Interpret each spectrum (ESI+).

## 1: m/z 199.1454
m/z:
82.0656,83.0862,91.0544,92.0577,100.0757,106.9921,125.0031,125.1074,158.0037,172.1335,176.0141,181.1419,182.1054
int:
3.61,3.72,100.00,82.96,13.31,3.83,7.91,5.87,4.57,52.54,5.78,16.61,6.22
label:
-,-,C7H7+,-,C5H10NO+ (loss of C5H9NO),-,-,C7H13N2+ (loss of C3H6O2),-,C9H18NO2+ (loss of HCN),-,-,-
Interpretation: Tentative composition C10H19N2O2+. The call may need more than this one scan. Elutes at 2.3 min.

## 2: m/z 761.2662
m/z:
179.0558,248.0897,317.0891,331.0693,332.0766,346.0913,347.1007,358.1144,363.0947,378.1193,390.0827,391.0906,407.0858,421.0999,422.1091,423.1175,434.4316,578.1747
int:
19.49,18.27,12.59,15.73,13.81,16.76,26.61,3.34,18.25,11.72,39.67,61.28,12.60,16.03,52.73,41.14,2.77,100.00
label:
-,C11H15NNaO4+,-,C17H12N2NaO4+,C16H14NO7+,-,C18H16N2NaO4+,-,-,C18H20NO8+,C18H16NO9+,-,-,-,C19H20NO10+,-,-,C27H29N3NaO10+
Interpretation: Tentative composition C36H42N4NaO13+. This ion alone may not settle the call. Elutes at 2.9 min.

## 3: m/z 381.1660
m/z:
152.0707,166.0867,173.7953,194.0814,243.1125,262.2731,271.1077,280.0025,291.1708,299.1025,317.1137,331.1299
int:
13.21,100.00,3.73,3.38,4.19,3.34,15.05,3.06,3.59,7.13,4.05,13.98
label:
C8H10NO2+,C9H12NO2+,-,-,C14H15N2O2+,-,C15H15N2O3+,-,-,C16H15N2O4+ (loss of C2H10O3),C16H17N2O5+ (loss of C2H8O2),C17H19N2O5+ (loss of CH6O2)
Interpretation: C18H25N2O7+; most likely C18H24N2O7 as [M+H]+. No structure assigned. Elutes at 2.3 min.

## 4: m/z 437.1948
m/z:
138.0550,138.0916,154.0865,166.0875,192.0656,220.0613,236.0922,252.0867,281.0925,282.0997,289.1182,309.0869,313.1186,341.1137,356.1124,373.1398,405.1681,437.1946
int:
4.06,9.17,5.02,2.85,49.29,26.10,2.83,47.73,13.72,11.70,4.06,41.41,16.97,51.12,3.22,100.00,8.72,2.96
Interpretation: By mass alone: 154.0865 C8H12NO2+, 138.0916 C8H12NO+. Elutes at 2.2 min.

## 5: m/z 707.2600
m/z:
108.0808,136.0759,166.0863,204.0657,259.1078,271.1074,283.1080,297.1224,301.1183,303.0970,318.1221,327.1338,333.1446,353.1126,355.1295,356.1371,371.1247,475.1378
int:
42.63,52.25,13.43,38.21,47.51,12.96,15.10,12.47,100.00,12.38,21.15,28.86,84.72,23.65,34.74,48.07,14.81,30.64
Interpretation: By mass alone: 136.0759 C8H10NO+, 108.0808 C7H10N+. Elutes at 3.0 min.

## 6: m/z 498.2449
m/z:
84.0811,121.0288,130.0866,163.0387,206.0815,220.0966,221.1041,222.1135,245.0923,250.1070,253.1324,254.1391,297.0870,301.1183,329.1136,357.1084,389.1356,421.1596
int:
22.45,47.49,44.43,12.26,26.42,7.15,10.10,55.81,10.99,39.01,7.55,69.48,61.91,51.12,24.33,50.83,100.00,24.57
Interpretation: By mass alone: 130.0866 C6H12NO2+, 84.0811 C5H10N+. Elutes at 2.5 min.

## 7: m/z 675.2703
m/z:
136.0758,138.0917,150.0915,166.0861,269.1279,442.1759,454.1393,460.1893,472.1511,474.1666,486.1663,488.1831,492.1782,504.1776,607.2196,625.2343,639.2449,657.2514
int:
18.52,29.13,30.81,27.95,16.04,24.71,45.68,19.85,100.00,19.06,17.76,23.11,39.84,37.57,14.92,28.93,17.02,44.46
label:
C8H10NO+,C8H12NO+,C9H12NO+,C9H12NO2+,C16H17N2O2+,C26H24N3O4+,C26H20N3O5+,-,C26H22N3O6+,C26H24N3O6+,C27H24N3O6+,C27H26N3O6+,C26H26N3O7+,C27H26N3O7+,C34H31N4O7+ (loss of CH8O3),-,C35H35N4O8+ (loss of 2 H2O),-
Interpretation: C35H39N4O10+; most likely C35H38N4O10 as [M+H]+. No structure assigned. Elutes at 3.4 min.

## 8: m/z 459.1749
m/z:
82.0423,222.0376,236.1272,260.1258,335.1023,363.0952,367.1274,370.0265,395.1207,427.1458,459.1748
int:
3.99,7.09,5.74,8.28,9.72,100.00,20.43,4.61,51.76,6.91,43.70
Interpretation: No annotation. Elutes at 3.5 min.

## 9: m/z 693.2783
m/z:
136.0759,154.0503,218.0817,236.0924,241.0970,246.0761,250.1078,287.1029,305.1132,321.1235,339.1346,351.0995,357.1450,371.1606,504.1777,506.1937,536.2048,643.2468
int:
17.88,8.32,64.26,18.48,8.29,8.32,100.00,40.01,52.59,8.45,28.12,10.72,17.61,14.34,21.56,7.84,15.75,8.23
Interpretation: Candidate ion formulas, none certain: C35H41N4O11+ (94% of fragment height). By mass alone: 154.0503 C7H8NO3+, 136.0759 C8H10NO+. Elutes at 3.2 min.

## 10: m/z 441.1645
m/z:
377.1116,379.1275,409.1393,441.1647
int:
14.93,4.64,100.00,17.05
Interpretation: Candidate ion formulas, none certain: C21H26N2NaO7+ (87% of fragment height). Precursor loses CH4O to 409.1393. Elutes at 3.0 min.

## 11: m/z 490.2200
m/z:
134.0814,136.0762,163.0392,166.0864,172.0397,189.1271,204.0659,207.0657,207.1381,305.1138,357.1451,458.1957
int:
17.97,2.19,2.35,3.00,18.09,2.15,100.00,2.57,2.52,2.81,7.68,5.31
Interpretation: Candidate ion formulas, none certain: C24H32N3O8+ (94% of fragment height). By mass alone: 134.0814 C5H12NO3+. Elutes at 2.5 min.

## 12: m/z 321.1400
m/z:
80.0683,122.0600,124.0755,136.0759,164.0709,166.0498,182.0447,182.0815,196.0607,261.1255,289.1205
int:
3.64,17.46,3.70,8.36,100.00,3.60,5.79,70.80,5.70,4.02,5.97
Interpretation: Candidate ion formulas, none certain: C13H26N2O3PS+ (72% of fragment height); C11H21N4O7+ (84% of fragment height). By mass alone: 136.0759 C8H10NO+, 122.0600 C7H8NO+. Elutes at 2.4 min.

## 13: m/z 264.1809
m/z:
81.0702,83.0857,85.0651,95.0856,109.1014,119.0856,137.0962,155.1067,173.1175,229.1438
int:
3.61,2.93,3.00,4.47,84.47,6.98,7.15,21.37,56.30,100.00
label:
-,-,-,C7H11+,C8H13+,C9H11+,C9H13O+,C9H15O2+,C9H17O3+ (loss of C3H9NO2),C12H21O4+ (loss of H2O + NH3)
Interpretation: A weak lead: MG 9:1;O, C12H22O5, [M+NH4]+. Elutes at 2.8 min.

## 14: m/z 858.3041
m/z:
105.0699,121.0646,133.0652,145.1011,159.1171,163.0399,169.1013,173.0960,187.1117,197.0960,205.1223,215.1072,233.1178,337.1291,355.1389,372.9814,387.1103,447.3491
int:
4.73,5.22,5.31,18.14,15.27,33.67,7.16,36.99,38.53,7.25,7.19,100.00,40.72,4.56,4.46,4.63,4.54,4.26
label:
C8H9+,C8H9O+,C9H9O+,C11H13+,C12H15+,C9H7O3+,C13H13+,C12H13O+,C13H15O+,C14H13O+,C13H17O2+,C14H15O2+,C14H17O3+,C17H21O7+,C17H23O8+,-,-,C28H47O4+
Interpretation: Tentative composition C38H52NO21+. Elutes at 3.1 min.

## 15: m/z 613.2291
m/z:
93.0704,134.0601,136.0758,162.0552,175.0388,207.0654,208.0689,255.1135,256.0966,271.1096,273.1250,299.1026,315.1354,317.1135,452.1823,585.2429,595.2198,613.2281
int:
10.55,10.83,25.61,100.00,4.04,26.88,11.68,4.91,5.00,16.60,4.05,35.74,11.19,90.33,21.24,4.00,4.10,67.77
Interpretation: By mass alone: 136.0758 C8H10NO+, 93.0704 C7H9+. Elutes at 3.4 min.

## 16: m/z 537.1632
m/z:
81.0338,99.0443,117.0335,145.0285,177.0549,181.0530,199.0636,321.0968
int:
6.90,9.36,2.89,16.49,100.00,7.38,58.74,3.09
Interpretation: By mass alone: 99.0443 C5H7O2+, 81.0338 C5H5O+. Elutes at 2.1 min.

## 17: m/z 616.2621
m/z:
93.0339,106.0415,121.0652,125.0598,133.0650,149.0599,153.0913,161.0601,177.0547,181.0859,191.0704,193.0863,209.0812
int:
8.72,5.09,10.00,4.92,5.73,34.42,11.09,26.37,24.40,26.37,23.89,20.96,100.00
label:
C6H5O+,-,C8H9O+,C7H9O2+,C9H9O+,C9H9O2+,C9H13O2+,C10H9O2+,C10H9O3+,C10H13O3+,C11H11O3+,C11H13O3+,C11H13O4+
Interpretation: Tentatively COc1cc(C=CCO)cc(OC)c1OC(CO)C(O)c1cc(OC)c(OC2OC(CO)C(O)C(O)C2O)c(OC)c1 or a related isomer (C28H38O14, [M+NH4]+). Likely class: Lignan glycosides. Elutes at 2.3 min.
Structure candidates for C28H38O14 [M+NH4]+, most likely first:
- COc1cc(C=CCO)cc(OC)c1OC(CO)C(O)c1cc(OC)c(OC2OC(CO)C(O)C(O)C2O)c(OC)c1: 11%
- COc1cc(C(O)C(COC2OC(CO)C(O)C(O)C2O)Oc2c(OC)cc(C=CCO)cc2OC)cc(OC)c1O: 9%
- COc1cc(C(O)C(CO)Oc2c(OC)cc(C=CCOC3OC(CO)C(O)C(O)C3O)cc2OC)cc(OC)c1O: 4%
- COc1cc(C(O)C(COC2C(O)OC(CO)C(O)C2O)Oc2c(OC)cc(C=CCO)cc2OC)cc(OC)c1O: 3%
- not listed: 73%

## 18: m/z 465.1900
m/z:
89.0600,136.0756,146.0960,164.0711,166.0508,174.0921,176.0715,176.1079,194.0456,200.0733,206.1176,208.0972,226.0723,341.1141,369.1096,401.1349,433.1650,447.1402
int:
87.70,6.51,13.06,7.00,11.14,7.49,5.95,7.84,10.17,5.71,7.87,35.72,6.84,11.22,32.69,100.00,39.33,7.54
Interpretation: By mass alone: 146.0960 C10H12N+, 136.0756 C8H10NO+, 89.0600 C4H9O2+. Elutes at 3.4 min.

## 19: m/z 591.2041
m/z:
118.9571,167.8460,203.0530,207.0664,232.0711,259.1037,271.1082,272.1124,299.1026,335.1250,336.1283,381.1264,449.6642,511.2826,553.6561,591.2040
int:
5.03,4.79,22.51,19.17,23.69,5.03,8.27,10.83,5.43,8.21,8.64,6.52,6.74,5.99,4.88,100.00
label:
-,-,C6H12NaO6+,C11H11O4+,C11H13NaO4+•,C8H19O9+,-,-,-,C19H20NaO4+,-,-,-,-,-,C27H36NaO13+ (precursor)
Interpretation: C27H36NaO13+; most likely C27H36O13 as [M+Na]+. No structure assigned. This scan alone may not settle the call. Elutes at 2.4 min.
Structure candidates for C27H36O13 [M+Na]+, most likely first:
- Guaiacylglycerol beta-sinapyl ether 7-O-glucoside, COc1cc(C(OC2OC(CO)C(O)C(O)C2O)C(CO)Oc2c(OC)cc(C=CCO)cc2OC)ccc1O: 37%
- COc1cc(C=CCO)ccc1OC(CO)C(OC1OC(CO)C(O)C(O)C1O)c1cc(OC)c(O)c(OC)c1: 11%
- Citrusin B, COc1cc(C(O)C(CO)Oc2c(OC)cc(C=CCO)cc2OC)ccc1OC1OC(CO)C(O)C(O)C1O: 5%
- not listed: 47%

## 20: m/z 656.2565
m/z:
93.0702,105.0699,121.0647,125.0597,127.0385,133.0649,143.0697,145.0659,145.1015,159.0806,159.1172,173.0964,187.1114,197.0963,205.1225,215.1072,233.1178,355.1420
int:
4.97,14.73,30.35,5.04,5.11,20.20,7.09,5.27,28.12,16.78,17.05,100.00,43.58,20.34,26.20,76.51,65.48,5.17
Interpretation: Candidate ion formulas, none certain: C30H42NO15+ (90% of fragment height). The first would be C30H38O15 as [M+NH4]+. Under C30H42NO15+: peaks explained: 233.1178 C14H17O3+, 215.1072 C14H15O2+, 205.1225 C13H17O2+, 197.0963 C14H13O+, 187.1114 C13H15O+, 173.0964 C12H13O+, 159.1172 C12H15+, 159.0806 C11H11O+, 145.1015 C11H13+, 145.0659 C10H9O+, 143.0697 C7H11O3+, 133.0649 C9H9O+, 127.0385 C6H7O3+, 125.0597 C7H9O2+, 121.0647 C8H9O+, 105.0699 C8H9+, 93.0702 C7H9+. Elutes at 3.4 min.

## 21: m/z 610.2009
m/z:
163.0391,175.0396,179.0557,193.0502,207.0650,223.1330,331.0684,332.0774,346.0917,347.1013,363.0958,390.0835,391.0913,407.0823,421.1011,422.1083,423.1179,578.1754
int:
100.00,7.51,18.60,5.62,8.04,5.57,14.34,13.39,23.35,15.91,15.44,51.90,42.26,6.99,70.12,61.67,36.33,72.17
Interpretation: Precursor loses CH4O to 578.1754. Elutes at 2.7 min.

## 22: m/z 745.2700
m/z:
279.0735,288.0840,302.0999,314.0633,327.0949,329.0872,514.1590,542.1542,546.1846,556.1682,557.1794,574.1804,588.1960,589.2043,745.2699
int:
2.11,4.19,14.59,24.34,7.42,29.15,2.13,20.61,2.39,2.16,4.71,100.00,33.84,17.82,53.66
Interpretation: Candidate ion formulas, none certain: C36H42N4NaO12+ (100% of fragment height). Elutes at 3.4 min.

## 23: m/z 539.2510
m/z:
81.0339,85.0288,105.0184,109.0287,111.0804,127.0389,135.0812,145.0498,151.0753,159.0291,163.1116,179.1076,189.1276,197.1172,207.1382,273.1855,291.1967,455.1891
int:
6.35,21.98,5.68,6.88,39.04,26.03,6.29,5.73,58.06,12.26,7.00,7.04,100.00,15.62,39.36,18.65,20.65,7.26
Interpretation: Candidate ion formulas, none certain: C27H39O11+ (97% of fragment height). By mass alone: 159.0291 C6H7O5+, 145.0498 C6H9O4+, 135.0812 C9H11O+, 127.0389 C6H7O3+, 111.0804 C7H11O+, 109.0287 C6H5O2+, 105.0184 C3H5O4+, 85.0288 C4H5O2+, 81.0339 C5H5O+. Elutes at 3.6 min.

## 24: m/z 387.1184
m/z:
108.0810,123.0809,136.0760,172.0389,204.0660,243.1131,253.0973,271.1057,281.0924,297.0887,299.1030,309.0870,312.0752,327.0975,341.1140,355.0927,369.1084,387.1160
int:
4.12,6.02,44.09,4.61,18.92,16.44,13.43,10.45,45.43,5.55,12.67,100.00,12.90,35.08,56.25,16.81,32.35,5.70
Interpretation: Candidate ion formulas, none certain: C19H19N2O7+ (98% of fragment height). The first would be C19H18N2O7 as [M+H]+. Under C19H19N2O7+: assigned ions: 369.1084 C19H17N2O6+, 355.0927 C18H15N2O6+, 341.1140 C18H17N2O5+, 327.0975 C17H15N2O5+, 309.0870 C17H13N2O4+, 299.1030 C16H15N2O4+, 297.0887 C16H13N2O4+, 281.0924 C16H13N2O3+, 253.0973 C15H13N2O2+, 243.1131 C14H15N2O2+, 204.0660 C11H10NO3+, 172.0389 C10H6NO2+, 136.0760 C8H10NO+, 123.0809 C8H11O+, 108.0810 C7H10N+. Precursor loses H2O to 369.1084, CH4O to 355.0927, C2H4O2 to 327.0975. Elutes at 2.5 min.

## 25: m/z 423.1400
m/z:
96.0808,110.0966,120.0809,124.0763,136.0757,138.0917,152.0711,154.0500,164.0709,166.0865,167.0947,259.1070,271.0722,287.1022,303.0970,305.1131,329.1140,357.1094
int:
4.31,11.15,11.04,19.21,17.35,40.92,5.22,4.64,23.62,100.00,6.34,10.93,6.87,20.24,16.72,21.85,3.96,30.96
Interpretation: Candidate ion formulas, none certain: C19H23N2O9+ (95% of fragment height). The first would be C19H22N2O9 as [M+H]+. Under C19H23N2O9+: assigned ions: 357.1094 C18H17N2O6+, 305.1131 C15H17N2O5+, 303.0970 C15H15N2O5+, 287.1022 C15H15N2O4+, 271.0722 C14H11N2O4+, 259.1070 C14H15N2O3+, 166.0865 C9H12NO2+, 164.0709 C9H10NO2+, 154.0500 C7H8NO3+, 152.0711 C8H10NO2+, 138.0917 C8H12NO+, 136.0757 C8H10NO+, 124.0763 C7H10NO+, 120.0809 C8H10N+, 110.0966 C7H12N+, 96.0808 C6H10N+. Elutes at 2.5 min.

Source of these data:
Organism: Cucumis melo (melon)
Mass spectrometer: Q Exactive
Material: leaves
Treatment: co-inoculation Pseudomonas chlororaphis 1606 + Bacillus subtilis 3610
Time: 5 days
Dataset: bacterized leaves
Keywords: Leaves changes after bacterization
MassIVE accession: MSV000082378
